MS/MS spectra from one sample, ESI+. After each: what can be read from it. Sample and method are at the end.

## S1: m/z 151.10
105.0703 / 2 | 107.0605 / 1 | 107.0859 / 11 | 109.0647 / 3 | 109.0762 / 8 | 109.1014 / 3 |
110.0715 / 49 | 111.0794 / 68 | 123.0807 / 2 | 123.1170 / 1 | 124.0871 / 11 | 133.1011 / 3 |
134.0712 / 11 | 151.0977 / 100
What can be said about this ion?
Fragments with one fitting formula: 109.1014 C8H13+, 107.0859 C8H11+. tR 9.0 min.

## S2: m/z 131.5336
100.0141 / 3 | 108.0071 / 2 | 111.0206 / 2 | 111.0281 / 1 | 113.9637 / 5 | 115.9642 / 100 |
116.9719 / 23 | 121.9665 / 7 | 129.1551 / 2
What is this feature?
Reads as inorganic or metal-containing ion. Confidence 0.80. tR 9.0 min.

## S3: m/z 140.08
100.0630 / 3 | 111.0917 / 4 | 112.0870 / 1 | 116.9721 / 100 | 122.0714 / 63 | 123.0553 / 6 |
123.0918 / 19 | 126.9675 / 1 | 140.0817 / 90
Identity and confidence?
Fragments with one fitting formula: 123.0553 C6H7N2O+, 122.0714 C6H8N3+. tR 9.0 min.

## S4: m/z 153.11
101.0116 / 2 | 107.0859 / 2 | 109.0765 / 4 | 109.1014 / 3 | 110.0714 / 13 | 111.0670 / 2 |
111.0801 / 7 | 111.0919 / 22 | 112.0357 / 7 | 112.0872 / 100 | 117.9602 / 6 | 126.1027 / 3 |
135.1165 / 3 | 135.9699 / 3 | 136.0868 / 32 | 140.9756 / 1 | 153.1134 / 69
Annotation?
Unknown. tR 9.0 min.

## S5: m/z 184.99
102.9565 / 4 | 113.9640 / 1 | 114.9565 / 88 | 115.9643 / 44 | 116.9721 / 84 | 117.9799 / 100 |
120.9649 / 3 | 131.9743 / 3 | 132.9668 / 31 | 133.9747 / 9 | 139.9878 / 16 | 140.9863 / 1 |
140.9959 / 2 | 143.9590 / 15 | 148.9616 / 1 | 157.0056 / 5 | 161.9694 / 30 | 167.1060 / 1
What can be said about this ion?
Reads as inorganic or metal-containing ion. Confidence 0.80. tR 9.0 min.

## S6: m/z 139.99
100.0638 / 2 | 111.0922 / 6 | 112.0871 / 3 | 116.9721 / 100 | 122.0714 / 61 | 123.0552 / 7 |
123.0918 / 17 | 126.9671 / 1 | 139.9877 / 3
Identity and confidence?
Unassigned. tR 9.0 min.

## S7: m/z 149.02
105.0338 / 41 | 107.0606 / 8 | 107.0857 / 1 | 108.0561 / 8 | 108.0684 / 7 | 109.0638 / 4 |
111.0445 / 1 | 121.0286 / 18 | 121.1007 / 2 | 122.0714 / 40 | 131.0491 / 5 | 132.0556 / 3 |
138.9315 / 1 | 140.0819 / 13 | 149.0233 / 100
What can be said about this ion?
No confident match or formula. tR 9.0 min.

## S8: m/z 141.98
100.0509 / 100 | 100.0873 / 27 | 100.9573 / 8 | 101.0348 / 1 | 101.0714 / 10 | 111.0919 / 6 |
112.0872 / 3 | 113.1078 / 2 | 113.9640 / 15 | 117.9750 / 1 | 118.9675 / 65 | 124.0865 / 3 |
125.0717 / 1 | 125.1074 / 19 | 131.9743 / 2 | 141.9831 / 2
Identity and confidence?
No annotation. tR 9.0 min.

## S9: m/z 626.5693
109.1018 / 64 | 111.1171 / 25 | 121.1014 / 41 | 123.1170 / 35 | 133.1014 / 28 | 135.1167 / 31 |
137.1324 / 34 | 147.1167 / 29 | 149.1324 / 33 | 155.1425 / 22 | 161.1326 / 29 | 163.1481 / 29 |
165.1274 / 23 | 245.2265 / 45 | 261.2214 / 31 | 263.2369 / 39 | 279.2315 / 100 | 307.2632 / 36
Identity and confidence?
Fragments with one fitting formula: 165.1274 C11H17O+, 163.1481 C12H19+, 161.1326 C12H17+, 149.1324 C11H17+, 147.1167 C11H15+, 137.1324 C10H17+, 135.1167 C10H15+, 133.1014 C10H13+, 123.1170 C9H15+, 111.1171 C8H15+, 109.1018 C8H13+. tR 9.0 min.

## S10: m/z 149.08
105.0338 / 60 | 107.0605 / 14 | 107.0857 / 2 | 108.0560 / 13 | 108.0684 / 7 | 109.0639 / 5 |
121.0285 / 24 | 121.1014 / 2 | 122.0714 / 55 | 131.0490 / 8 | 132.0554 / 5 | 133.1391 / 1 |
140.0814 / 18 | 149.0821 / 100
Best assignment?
Fragments with one fitting formula: 132.0554 C7H6N3+. tR 9.0 min.

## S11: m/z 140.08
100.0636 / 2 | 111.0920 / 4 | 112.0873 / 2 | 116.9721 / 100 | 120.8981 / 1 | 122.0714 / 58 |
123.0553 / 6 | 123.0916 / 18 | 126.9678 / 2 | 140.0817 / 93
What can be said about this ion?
Fragments with one fitting formula: 123.0553 C6H7N2O+, 122.0714 C6H8N3+. tR 9.1 min.

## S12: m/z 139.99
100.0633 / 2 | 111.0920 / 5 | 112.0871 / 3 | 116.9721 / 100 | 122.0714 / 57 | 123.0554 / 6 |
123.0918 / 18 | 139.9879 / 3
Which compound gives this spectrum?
Unknown. tR 9.1 min.

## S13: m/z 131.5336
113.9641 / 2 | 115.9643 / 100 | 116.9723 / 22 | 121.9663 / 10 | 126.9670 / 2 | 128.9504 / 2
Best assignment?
Reads as inorganic or metal-containing ion. Confidence 0.80. tR 9.1 min.

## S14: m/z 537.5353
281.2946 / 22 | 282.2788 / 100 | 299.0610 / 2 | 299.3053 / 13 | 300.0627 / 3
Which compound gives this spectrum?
Not annotated. tR 9.1 min.

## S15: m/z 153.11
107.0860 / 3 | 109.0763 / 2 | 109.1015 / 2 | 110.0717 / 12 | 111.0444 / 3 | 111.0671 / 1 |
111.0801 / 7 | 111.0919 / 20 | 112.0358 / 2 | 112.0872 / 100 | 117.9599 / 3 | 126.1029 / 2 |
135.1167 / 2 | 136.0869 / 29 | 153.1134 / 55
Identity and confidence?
No confident match or formula. tR 9.1 min.

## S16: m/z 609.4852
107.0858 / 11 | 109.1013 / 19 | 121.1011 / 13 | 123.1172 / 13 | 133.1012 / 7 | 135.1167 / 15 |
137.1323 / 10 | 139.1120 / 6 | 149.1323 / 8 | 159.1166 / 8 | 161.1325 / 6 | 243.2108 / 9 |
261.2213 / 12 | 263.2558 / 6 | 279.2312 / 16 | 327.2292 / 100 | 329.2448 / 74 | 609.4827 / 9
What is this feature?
Fragments with one fitting formula: 161.1325 C12H17+, 159.1166 C12H15+, 149.1323 C11H17+, 139.1120 C9H15O+, 137.1323 C10H17+, 135.1167 C10H15+, 133.1012 C10H13+, 123.1172 C9H15+, 109.1013 C8H13+, 107.0858 C8H11+. tR 9.1 min.

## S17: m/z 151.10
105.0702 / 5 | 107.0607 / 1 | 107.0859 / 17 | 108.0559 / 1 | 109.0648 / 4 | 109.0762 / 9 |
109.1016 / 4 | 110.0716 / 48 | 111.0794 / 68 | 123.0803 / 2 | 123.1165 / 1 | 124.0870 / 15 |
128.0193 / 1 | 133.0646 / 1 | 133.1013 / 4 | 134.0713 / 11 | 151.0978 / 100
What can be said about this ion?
Fragments with one fitting formula: 109.1016 C8H13+, 109.0762 C6H9N2+, 109.0648 C7H9O+, 107.0859 C8H11+, 105.0702 C8H9+. tR 9.1 min.

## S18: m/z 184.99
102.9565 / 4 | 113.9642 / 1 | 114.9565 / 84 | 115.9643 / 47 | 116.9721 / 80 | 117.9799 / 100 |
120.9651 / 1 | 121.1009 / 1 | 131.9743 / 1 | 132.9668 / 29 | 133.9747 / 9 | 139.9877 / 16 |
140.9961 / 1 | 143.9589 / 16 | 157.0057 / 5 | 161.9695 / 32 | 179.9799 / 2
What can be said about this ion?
Reads as inorganic or metal-containing ion. Confidence 0.80. tR 9.1 min.

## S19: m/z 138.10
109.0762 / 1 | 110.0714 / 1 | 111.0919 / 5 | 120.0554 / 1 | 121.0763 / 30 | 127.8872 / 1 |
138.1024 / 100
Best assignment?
No confident match or formula. tR 9.1 min.

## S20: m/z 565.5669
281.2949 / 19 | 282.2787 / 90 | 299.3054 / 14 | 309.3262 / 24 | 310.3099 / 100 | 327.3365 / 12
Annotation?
Unknown. tR 9.1 min.

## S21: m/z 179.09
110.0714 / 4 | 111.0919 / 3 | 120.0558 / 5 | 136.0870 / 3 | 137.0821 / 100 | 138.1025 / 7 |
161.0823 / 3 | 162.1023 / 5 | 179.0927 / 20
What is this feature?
Fragments with one fitting formula: 137.0821 C6H9N4+. tR 9.1 min.

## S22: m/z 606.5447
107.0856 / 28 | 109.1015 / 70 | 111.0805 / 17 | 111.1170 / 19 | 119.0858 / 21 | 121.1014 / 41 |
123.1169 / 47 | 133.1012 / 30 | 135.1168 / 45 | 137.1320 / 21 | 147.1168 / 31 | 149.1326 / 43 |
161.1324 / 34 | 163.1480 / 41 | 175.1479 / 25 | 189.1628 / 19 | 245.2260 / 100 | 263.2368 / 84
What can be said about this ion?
Fragments with one fitting formula: 163.1480 C12H19+, 161.1324 C12H17+, 149.1326 C11H17+, 147.1168 C11H15+, 137.1320 C10H17+, 135.1168 C10H15+, 133.1012 C10H13+, 123.1169 C9H15+, 119.0858 C9H11+, 111.1170 C8H15+, 111.0805 C7H11O+, 109.1015 C8H13+, 107.0856 C8H11+. tR 9.2 min.

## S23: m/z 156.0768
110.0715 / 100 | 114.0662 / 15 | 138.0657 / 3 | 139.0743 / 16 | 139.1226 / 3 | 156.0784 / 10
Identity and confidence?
Fragments with one fitting formula: 114.0662 C4H8N3O+. tR 9.2 min.

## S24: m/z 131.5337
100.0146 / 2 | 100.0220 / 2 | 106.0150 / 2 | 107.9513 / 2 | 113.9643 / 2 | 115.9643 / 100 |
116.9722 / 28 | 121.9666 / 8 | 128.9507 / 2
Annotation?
Reads as inorganic or metal-containing ion. Confidence 0.80. tR 9.2 min.

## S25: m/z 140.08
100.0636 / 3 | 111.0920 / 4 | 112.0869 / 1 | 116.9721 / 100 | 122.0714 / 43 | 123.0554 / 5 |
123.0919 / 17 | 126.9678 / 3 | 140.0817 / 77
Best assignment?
Fragments with one fitting formula: 123.0554 C6H7N2O+, 122.0714 C6H8N3+. tR 9.2 min.

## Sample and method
Listed for the study as a whole: Homo sapiens, Felis catus
Acquired on: qExactive
Preparation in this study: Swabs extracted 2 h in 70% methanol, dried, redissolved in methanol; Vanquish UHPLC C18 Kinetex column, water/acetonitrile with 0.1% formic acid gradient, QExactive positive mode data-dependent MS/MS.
Study design: Swab samples from skin, mouth, stool, fermented foods and household surfaces were collected from people who ferment foods at home, to study the chemical ecology of home food fermentation. Samples were analysed by untargeted LC-MS/MS within 48 hours of collection.
Extract: 70% methanol swab extract
Method: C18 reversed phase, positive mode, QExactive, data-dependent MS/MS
Dataset: Fermentation Festival Samples GNPS
MassIVE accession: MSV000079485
